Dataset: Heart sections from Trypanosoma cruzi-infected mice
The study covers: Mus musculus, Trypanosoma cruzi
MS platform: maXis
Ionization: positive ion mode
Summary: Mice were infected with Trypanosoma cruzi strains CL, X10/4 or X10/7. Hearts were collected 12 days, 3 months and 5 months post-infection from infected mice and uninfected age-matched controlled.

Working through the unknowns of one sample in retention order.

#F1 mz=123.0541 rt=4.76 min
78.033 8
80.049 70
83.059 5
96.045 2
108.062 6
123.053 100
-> Tentative formulas, best first: C6H7N2O+ 0.46. Neutral losses: HNCO to 80.049, CH3NO to 78.033.

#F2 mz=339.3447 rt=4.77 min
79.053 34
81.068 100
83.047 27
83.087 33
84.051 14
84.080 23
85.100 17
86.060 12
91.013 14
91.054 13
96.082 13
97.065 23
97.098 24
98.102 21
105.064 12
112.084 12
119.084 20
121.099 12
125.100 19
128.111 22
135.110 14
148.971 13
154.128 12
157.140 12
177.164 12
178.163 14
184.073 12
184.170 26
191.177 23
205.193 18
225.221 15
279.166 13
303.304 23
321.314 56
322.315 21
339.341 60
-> Fragments with one fitting formula: 105.064 C3H9N2O2+, 86.060 C4H8NO+, 85.100 C6H13+, 84.080 C5H10N+, 83.087 C6H11+. Commonly read as 84.080 (lysine or pipecolate immonium), though other structures fit.

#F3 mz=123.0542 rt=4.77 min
78.033 15 C5H4N+ (loss of CH3NO)
80.049 100 C5H6N+ (loss of HNCO)
81.040 9
81.053 11
81.069 18
83.058 20
96.045 28 C5H6NO+ (loss of HCN)
106.027 10 C6H4NO+ (loss of NH3)
123.054 65 C6H7N2O+ (precursor)
-> [M+H]+ of C6H6N2O, probably Nicotinamide, NC(=O)c1cccnc1. Likely class: Pyridines and derivatives.
Ranked candidates for C6H6N2O [M+H]+: Nicotinamide, NC(=O)c1cccnc1 (0.88); not listed (0.12)

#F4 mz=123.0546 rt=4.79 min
78.034 8 C5H4N+ (loss of CH3NO)
80.049 100 C5H6N+ (loss of HNCO)
83.060 10
106.027 9 C6H4NO+ (loss of NH3)
106.066 5
107.959 10
123.055 68 C6H7N2O+ (precursor)
-> [M+H]+ of C6H6N2O, probably Nicotinamide, NC(=O)c1cccnc1.
Ranked candidates for C6H6N2O [M+H]+: Nicotinamide, NC(=O)c1cccnc1 (0.85); not listed (0.15)

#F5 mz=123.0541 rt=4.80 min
78.033 17 C5H4N+ (loss of CH3NO)
79.870 4
79.948 6
80.048 100 C5H6N+ (loss of HNCO)
93.077 7
96.037 12
97.043 4
105.043 2
106.028 6 C6H4NO+ (loss of NH3)
107.058 5
123.054 81 C6H7N2O+ (precursor)
-> [M+H]+ of C6H6N2O, probably Nicotinamide, NC(=O)c1cccnc1.
Ranked candidates for C6H6N2O [M+H]+: Nicotinamide, NC(=O)c1cccnc1 (0.85); not listed (0.15)

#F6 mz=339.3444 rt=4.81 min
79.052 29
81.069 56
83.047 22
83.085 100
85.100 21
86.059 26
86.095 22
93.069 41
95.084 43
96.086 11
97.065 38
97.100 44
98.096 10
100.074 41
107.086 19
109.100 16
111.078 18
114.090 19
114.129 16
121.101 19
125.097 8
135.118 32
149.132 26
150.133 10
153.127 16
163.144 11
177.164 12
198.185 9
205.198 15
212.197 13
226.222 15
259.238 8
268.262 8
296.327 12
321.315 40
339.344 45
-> Fragments with one fitting formula: 135.118 C10H15+, 125.097 C8H13O+, 121.101 C9H13+, 107.086 C8H11+, 98.096 C6H12N+, 97.100 C7H13+, 93.069 C7H9+, 86.095 C5H12N+, 86.059 C4H8NO+, 85.100 C6H13+, 83.085 C6H11+. Commonly read as 86.095 (leucine or isoleucine immonium), though other structures fit.

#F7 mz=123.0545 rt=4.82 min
78.032 6 C5H4N+ (loss of CH3NO)
80.048 23 C5H6N+ (loss of HNCO)
82.062 6
96.045 15 C5H6NO+ (loss of HCN)
107.054 5
123.054 100 C6H7N2O+ (precursor)
-> Tentatively Nicotinamide, NC(=O)c1cccnc1 (C6H6N2O, [M+H]+).
Ranked candidates for C6H6N2O [M+H]+: Nicotinamide, NC(=O)c1cccnc1 (0.68); Isonicotinamide, NC(=O)c1ccncc1 (0.10); not listed (0.22)

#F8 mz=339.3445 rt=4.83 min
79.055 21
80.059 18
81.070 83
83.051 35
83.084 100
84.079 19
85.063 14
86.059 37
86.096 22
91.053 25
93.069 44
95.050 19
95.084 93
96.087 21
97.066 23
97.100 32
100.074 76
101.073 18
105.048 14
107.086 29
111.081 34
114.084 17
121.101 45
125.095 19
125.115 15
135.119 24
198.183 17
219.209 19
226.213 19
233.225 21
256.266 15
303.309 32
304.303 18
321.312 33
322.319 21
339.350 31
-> Neutral losses: H2O + NH3 to 304.303. Fragments with one fitting formula: 121.101 C9H13+, 107.086 C8H11+, 97.100 C7H13+, 95.050 C6H7O+, 86.096 C5H12N+, 86.059 C4H8NO+, 84.079 C5H10N+, 83.084 C6H11+, 81.070 C6H9+, 79.055 C6H7+. Commonly read as 86.096 (leucine or isoleucine immonium), 84.079 (lysine or pipecolate immonium), though other structures fit.

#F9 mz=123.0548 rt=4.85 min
78.029 5
80.050 66 C5H6N+ (loss of HNCO)
82.064 13
83.062 9
96.046 16
101.945 7
108.077 8
123.055 100 C6H7N2O+ (precursor)
-> Tentatively Nicotinamide, NC(=O)c1cccnc1 (C6H6N2O, [M+H]+). A better scan would help confirm this.
Ranked candidates for C6H6N2O [M+H]+: Nicotinamide, NC(=O)c1cccnc1 (0.64); Isonicotinamide, NC(=O)c1ccncc1 (0.09); not listed (0.27)

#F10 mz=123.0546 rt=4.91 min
78.031 17
79.036 7
80.049 84 C5H6N+ (loss of HNCO)
93.059 10
96.045 35 C5H6NO+ (loss of HCN)
123.054 100 C6H7N2O+ (precursor)
-> Tentatively Nicotinamide, NC(=O)c1cccnc1 (C6H6N2O, [M+H]+).
Ranked candidates for C6H6N2O [M+H]+: Nicotinamide, NC(=O)c1cccnc1 (0.64); not listed (0.36)

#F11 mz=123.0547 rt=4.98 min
78.033 24 C5H4N+ (loss of CH3NO)
80.048 97 C5H6N+ (loss of HNCO)
81.052 10
81.083 6
93.067 9
95.062 9
96.044 31 C5H6NO+ (loss of HCN)
107.063 8
123.055 100 C6H7N2O+ (precursor)
-> Tentatively Nicotinamide, NC(=O)c1cccnc1 (C6H6N2O, [M+H]+). Likely class: Pyridines and derivatives.
Ranked candidates for C6H6N2O [M+H]+: Nicotinamide, NC(=O)c1cccnc1 (0.63); not listed (0.37)

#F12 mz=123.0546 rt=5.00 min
78.034 11 C5H4N+ (loss of CH3NO)
79.042 11
80.048 100 C5H6N+ (loss of HNCO)
96.043 9 C5H6NO+ (loss of HCN)
98.950 7
106.029 22 C6H4NO+ (loss of NH3)
123.054 95 C6H7N2O+ (precursor)
-> [M+H]+ of C6H6N2O, probably Nicotinamide, NC(=O)c1cccnc1. Likely class: Pyridines and derivatives.
Ranked candidates for C6H6N2O [M+H]+: Nicotinamide, NC(=O)c1cccnc1 (0.88); not listed (0.12)

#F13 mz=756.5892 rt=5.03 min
81.069 10 C6H9+
83.085 9 C6H11+
85.100 3
86.096 27 C5H12N+
87.044 2
91.053 2
93.069 10 C7H9+
95.084 9 C7H11+
96.086 2
97.101 6 C7H13+
98.983 4
107.084 5 C8H11+
109.101 3
110.101 2
111.113 2
121.100 6 C9H13+
124.999 18
135.117 3
143.009 3
184.073 100
185.075 2
187.151 2
279.266 2
336.330 2
339.293 2
363.290 5
365.303 6 C23H41O3+
367.319 9 C23H43O3+
368.318 2
391.323 4
393.337 2
615.569 6 C41H75O3+
617.582 2
-> The ion is C43H83NO7P+. A better scan would help confirm this.

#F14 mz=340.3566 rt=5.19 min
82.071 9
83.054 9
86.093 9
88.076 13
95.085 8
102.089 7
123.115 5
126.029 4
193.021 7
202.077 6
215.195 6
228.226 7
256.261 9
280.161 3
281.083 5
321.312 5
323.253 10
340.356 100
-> The ion is C22H46NO+. A better scan would help confirm this.

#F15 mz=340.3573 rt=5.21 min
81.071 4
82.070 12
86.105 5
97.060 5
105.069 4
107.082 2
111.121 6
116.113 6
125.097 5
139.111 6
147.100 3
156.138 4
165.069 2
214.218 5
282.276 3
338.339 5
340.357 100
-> Best ion formula, uncertain: C22H46NO+. A better scan would help confirm this.

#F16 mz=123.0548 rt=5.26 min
78.033 16 C5H4N+ (loss of CH3NO)
80.049 94 C5H6N+ (loss of HNCO)
96.042 28 C5H6NO+ (loss of HCN)
105.043 7 C6H5N2+ (loss of H2O)
123.055 100 C6H7N2O+ (precursor)
-> Tentatively Nicotinamide, NC(=O)c1cccnc1 (C6H6N2O, [M+H]+).
Ranked candidates for C6H6N2O [M+H]+: Nicotinamide, NC(=O)c1cccnc1 (0.65); not listed (0.35)
